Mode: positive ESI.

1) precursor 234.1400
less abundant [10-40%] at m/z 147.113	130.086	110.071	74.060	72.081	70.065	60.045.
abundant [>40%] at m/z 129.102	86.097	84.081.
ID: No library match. Formula: undetermined. Low-mass fragments fit 129.102 C6H13N2O+. RT = 18 s

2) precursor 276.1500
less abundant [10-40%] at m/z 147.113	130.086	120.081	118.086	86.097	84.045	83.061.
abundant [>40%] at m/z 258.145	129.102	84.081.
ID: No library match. Formula: undetermined. Low-mass fragments fit 147.113 C6H15N2O2+, 129.102 C6H13N2O+, 120.081 C8H10N+, 86.097 C5H12N+, 84.081 C5H10N+, 83.061 C4H7N2+. Often a marker: 120.081 (phenylalanine immonium), 86.097 (leucine or isoleucine immonium), 84.081 (lysine or pipecolate immonium); isomers are possible. RT = 47 s

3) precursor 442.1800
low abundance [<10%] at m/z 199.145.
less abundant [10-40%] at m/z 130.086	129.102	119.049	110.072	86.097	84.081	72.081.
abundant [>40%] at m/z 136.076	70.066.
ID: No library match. Ranked ion formulas (unconfirmed): C23H28N3O4S+, score 0.57. If right, neutral C23H27N3O4S, [M+H]+. Under C23H28N3O4S+: main product ions: 199.145 C10H19N2O2+, 136.076 C8H10NO+, 130.086 C6H12NO2+, 129.102 C6H13N2O+, 119.049 C8H7O+, 110.072 C5H8N3+, 86.097 C5H12N+, 84.081 C5H10N+, 72.081 C4H10N+, 70.066 C4H8N+. RT = 73 s

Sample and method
Source: Mus musculus
MS platform: Q Exactive
Method: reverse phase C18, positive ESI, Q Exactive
Extract: methanol-water (1:1)
Material: colon
Data set: ABX 3D Mouse Plates 1-16
Keywords: 3DMouse
